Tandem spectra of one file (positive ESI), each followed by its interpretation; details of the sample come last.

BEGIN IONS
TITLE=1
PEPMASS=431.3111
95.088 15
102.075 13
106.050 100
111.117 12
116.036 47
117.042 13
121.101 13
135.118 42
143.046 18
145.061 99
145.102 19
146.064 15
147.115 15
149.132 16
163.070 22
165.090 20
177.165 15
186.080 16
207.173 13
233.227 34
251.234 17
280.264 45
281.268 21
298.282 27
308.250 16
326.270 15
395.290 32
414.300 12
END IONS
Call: Tentatively N-3-hydroxy-13-methyl-hexadecanoyl glycyl-serine, CC(C)CCCCCCCCCCCC(O)CC(=O)NCC(=O)NC(CO)C(=O)O or a related isomer (C22H42N2O6, [M+H]+). Likely class: Carboxylic acids and derivatives. tR 3.7 min.
Peak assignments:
395.290 = C22H39N2O4+ (2 H2O lost)
326.270 = C19H36NO3+
280.264 = C18H34NO+
233.227 = C17H29+
207.173 = C14H23O+
165.090 = C10H13O2+
149.132 = C11H17+
145.102 = C11H13+
145.061 = C5H9N2O3+
121.101 = C9H13+
116.036 = C7H4N2+•
111.117 = C8H15+
106.050 = C3H8NO3+
Ranked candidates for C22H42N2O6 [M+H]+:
N-3-hydroxy-13-methyl-hexadecanoyl glycyl-serine, CC(C)CCCCCCCCCCCC(O)CC(=O)NCC(=O)NC(CO)C(=O)O (0.60)
CCCCCCCCCCCCCCC(O)CC(=O)NCC(=O)NC(CO)C(=O)O (in silico) (0.04)
something else (0.36)

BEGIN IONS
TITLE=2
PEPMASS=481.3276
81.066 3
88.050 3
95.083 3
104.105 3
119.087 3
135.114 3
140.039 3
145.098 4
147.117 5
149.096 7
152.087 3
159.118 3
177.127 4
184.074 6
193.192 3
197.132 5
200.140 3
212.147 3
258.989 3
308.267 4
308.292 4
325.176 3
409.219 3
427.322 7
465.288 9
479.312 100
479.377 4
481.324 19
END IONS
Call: The ion is C29H46NaO4+. This ion alone may not settle the call. tR 3.5 min.

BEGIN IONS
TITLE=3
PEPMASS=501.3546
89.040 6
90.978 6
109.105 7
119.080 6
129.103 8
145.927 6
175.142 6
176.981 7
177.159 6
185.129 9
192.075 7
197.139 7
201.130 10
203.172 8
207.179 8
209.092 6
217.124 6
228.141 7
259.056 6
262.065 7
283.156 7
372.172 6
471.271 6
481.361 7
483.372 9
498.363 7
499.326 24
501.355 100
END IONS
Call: Low-mass fragments fit 129.103 C6H13N2O+, 119.080 C4H11N2O2+. No confident formula. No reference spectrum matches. tR 4.7 min.

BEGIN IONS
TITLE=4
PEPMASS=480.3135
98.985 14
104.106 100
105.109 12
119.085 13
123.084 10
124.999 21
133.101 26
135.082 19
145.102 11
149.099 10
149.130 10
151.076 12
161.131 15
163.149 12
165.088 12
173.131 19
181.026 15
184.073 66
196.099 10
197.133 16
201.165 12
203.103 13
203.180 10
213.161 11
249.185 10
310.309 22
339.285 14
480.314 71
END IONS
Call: Low-mass fragments fit 163.149 C12H19+, 151.076 C9H11O2+, 145.102 C11H13+, 133.101 C10H13+, 119.085 C9H11+, 104.106 C5H14NO+. Often a marker: 104.106 (choline); isomers are possible. No confident formula. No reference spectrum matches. tR 3.8 min.

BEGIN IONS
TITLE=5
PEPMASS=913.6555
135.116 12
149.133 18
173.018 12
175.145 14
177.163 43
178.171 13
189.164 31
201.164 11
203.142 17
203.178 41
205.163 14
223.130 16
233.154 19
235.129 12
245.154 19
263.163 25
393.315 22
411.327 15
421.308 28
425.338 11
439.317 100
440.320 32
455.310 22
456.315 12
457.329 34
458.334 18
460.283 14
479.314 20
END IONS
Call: Ion formula probably C58H89O8+. This ion alone may not settle the call. tR 3.8 min.
Peak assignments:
479.314 = C31H43O4+
460.283 = C27H40O6+•
457.329 = C29H45O4+
439.317 = C29H43O3+
425.338 = C29H45O2+
421.308 = C29H41O2+
411.327 = C28H43O2+
393.315 = C28H41O+
263.163 = C16H23O3+
245.154 = C16H21O2+
233.154 = C15H21O2+
203.142 = C14H19O+
201.164 = C15H21+
189.164 = C14H21+
177.163 = C13H21+
135.116 = C10H15+

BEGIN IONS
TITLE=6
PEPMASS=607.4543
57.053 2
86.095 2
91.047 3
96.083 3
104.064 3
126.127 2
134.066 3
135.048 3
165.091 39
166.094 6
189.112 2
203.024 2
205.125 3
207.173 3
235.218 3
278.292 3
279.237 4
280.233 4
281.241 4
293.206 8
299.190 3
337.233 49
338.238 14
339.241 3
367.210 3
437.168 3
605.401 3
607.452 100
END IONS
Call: Ion formula probably C34H64NaO7+. tR 4.7 min.
Peak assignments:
607.452 = C34H64NaO7+ precursor
367.210 = C18H32NaO6+
337.233 = C18H34NaO4+
293.206 = C16H30NaO3+
207.173 = C14H23O+
189.112 = C9H17O4+
165.091 = C10H13O2+

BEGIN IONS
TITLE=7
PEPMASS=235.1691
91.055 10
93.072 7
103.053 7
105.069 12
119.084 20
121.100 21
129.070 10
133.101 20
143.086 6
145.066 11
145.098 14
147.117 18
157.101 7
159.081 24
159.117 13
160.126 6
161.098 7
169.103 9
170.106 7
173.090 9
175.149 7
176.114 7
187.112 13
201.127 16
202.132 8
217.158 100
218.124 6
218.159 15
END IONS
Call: Ion C15H23O2+, likely [M+H]+ of C15H22O2; structure open. tR 4.1 min.
Peak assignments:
217.158 = C15H21O+ (H2O lost)
201.127 = C14H17O+ (CH6O lost)
187.112 = C13H15O+ (C2H8O lost)
159.117 = C12H15+ (C3H8O2 lost)
157.101 = C12H13+ (C3H10O2 lost)
147.117 = C11H15+ (C4H8O2 lost)
133.101 = C10H13+
129.070 = C10H9+
105.069 = C8H9+
91.055 = C7H7+

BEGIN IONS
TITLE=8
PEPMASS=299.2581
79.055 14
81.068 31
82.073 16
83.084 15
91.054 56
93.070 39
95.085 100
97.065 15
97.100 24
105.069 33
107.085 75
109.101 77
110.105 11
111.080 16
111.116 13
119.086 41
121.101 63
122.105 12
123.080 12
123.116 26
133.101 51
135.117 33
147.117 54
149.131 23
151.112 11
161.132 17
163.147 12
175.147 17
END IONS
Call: Tentatively the lipid FA 18:1;O (C18H34O3, [M+H]+). tR 3.9 min.
Peak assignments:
163.147 = C12H19+
161.132 = C12H17+
151.112 = C10H15O+
149.131 = C11H17+
147.117 = C11H15+
135.117 = C10H15+
133.101 = C10H13+
123.116 = C9H15+
123.080 = C8H11O+
121.101 = C9H13+
119.086 = C9H11+
111.116 = C8H15+
111.080 = C7H11O+
109.101 = C8H13+
107.085 = C8H11+
105.069 = C8H9+
97.065 = C6H9O+
95.085 = C7H11+
93.070 = C7H9+
91.054 = C7H7+
79.055 = C6H7+

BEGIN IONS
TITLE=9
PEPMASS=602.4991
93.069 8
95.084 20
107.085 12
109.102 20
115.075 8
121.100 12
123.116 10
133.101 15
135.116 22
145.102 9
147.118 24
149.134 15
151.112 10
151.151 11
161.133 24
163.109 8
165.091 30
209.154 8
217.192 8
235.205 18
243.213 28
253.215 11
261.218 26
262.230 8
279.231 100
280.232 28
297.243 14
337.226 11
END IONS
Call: Ion formula probably C34H68NO7+. tR 4.7 min.
Peak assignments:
297.243 = C18H33O3+
279.231 = C18H31O2+
253.215 = C16H29O2+
235.205 = C16H27O+
209.154 = C13H21O2+
165.091 = C10H13O2+
161.133 = C12H17+
151.112 = C10H15O+
145.102 = C11H13+
135.116 = C10H15+
133.101 = C10H13+
123.116 = C9H15+
115.075 = C6H11O2+
109.102 = C8H13+
107.085 = C8H11+
93.069 = C7H9+

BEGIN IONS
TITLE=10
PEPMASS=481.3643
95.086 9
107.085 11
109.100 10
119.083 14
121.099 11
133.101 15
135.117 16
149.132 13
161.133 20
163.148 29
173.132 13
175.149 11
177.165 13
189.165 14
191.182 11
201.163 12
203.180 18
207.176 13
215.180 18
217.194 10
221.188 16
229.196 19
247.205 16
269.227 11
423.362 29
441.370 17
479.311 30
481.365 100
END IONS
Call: Ion C30H50NaO3+, likely [M+Na]+ of C30H50O3; structure open. tR 4.6 min.
Peak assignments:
481.365 = C30H50NaO3+ precursor
423.362 = C30H47O+ (H3NaO2 lost)
269.227 = C20H29+
247.205 = C17H27O+
229.196 = C17H25+
221.188 = C13H26NaO+
217.194 = C16H25+
215.180 = C16H23+
203.180 = C15H23+
201.163 = C15H21+
175.149 = C13H19+
173.132 = C13H17+
163.148 = C12H19+
161.133 = C12H17+
149.132 = C11H17+
135.117 = C10H15+
133.101 = C10H13+
109.100 = C8H13+
107.085 = C8H11+
95.086 = C7H11+

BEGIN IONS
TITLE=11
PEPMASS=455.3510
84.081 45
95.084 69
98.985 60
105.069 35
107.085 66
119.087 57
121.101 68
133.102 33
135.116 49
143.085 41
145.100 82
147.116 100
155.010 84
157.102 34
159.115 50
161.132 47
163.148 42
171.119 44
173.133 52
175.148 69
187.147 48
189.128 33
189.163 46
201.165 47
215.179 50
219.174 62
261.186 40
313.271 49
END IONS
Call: Low-mass fragments fit 173.133 C13H17+, 163.148 C12H19+, 161.132 C12H17+, 157.102 C12H13+, 147.116 C11H15+, 143.085 C11H11+, 135.116 C10H15+, 133.102 C10H13+, 121.101 C9H13+, 107.085 C8H11+, 105.069 C8H9+, 84.081 C5H10N+. Often a marker: 84.081 (lysine or pipecolate immonium); isomers are possible. No confident formula. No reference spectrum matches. tR 3.5 min.

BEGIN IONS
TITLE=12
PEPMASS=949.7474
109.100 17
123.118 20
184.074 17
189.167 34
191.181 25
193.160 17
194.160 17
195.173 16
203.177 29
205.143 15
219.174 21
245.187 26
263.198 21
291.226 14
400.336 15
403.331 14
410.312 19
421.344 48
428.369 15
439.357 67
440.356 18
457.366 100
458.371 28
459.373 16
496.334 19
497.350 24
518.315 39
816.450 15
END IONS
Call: Ion formula probably C60H101O8+. A better scan would help confirm this. tR 3.6 min.

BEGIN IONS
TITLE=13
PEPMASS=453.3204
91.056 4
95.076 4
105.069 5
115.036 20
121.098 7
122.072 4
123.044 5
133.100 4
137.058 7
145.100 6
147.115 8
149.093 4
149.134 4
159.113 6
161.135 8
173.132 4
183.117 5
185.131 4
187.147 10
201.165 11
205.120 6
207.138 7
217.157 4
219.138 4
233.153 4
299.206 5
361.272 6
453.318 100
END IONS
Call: Low-mass fragments fit 173.132 C13H17+, 133.100 C10H13+, 105.069 C8H9+. No confident formula. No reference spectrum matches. tR 4.0 min.

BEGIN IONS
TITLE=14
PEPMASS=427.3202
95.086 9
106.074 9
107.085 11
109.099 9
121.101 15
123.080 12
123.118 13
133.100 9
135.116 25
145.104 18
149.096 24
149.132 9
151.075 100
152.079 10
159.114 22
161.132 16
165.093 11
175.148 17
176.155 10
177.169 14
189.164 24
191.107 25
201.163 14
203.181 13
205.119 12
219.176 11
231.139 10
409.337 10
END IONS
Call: Ion formula probably C28H43O3+. tR 4.4 min.
Peak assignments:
201.163 = C15H21+
191.107 = C12H15O2+
189.164 = C14H21+
176.155 = C13H20+•
175.148 = C13H19+
161.132 = C12H17+
151.075 = C9H11O2+
149.132 = C11H17+
149.096 = C10H13O+
135.116 = C10H15+
133.100 = C10H13+
123.080 = C8H11O+
121.101 = C9H13+
107.085 = C8H11+
95.086 = C7H11+

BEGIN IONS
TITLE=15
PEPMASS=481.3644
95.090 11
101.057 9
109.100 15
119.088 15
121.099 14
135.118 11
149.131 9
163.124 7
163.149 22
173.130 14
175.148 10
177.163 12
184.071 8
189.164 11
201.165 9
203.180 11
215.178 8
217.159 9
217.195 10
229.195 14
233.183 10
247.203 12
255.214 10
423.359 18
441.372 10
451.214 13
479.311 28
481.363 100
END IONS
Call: The ion is C30H50NaO3+. A better scan would help confirm this. tR 4.6 min.

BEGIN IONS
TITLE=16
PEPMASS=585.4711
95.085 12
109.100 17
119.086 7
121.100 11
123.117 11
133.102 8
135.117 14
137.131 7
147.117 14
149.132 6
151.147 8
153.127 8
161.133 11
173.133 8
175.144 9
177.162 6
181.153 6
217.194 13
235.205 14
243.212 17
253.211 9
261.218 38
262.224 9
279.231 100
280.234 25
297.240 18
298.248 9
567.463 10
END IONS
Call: Ion formula probably C34H65O7+. tR 4.7 min.
Peak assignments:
567.463 = C34H63O6+ (H2O lost)
297.240 = C18H33O3+
279.231 = C18H31O2+
235.205 = C16H27O+
217.194 = C16H25+
173.133 = C13H17+
153.127 = C10H17O+
149.132 = C11H17+
147.117 = C11H15+
135.117 = C10H15+
133.102 = C10H13+
123.117 = C9H15+
121.100 = C9H13+
119.086 = C9H11+
109.100 = C8H13+
95.085 = C7H11+

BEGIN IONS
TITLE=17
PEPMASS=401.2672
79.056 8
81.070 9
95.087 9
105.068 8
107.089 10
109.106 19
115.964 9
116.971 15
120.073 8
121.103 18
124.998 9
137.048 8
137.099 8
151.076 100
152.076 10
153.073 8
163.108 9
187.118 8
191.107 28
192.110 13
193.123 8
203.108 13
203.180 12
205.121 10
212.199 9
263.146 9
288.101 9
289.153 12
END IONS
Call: Ion formula probably C25H37O4+. tR 4.4 min.

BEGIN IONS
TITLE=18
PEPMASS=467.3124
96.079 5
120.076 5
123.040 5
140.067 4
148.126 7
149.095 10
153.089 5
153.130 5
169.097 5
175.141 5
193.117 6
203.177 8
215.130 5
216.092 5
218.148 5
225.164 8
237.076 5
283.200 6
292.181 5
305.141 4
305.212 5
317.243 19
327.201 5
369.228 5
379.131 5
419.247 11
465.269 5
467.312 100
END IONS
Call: The ion is C28H44NaO4+. This ion alone may not settle the call. tR 4.4 min.

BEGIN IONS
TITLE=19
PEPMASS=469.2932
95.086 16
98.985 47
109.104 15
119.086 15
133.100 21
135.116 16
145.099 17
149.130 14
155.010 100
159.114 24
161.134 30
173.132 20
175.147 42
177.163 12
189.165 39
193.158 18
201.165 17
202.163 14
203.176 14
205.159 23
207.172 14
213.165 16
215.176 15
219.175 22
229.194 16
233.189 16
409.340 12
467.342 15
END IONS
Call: Tentatively the lipid LPG O-16:1 (C22H45O8P, [M+H]+). A better scan would help confirm this. tR 3.8 min.
Peak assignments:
233.189 = C16H25O+
229.194 = C17H25+
219.175 = C15H23O+
213.165 = C16H21+
205.159 = C14H21O+
201.165 = C15H21+
193.158 = C13H21O+
177.163 = C13H21+
175.147 = C13H19+
173.132 = C13H17+
155.010 = C3H8O5P+
133.100 = C10H13+
119.086 = C9H11+
95.086 = C7H11+

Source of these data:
Source: Mus musculus
Instrument: impact
Genotype: ApoE knockout
Material: feces
Data set: ApoE-Knockout Mice Hypoxia Antibiotics
MassIVE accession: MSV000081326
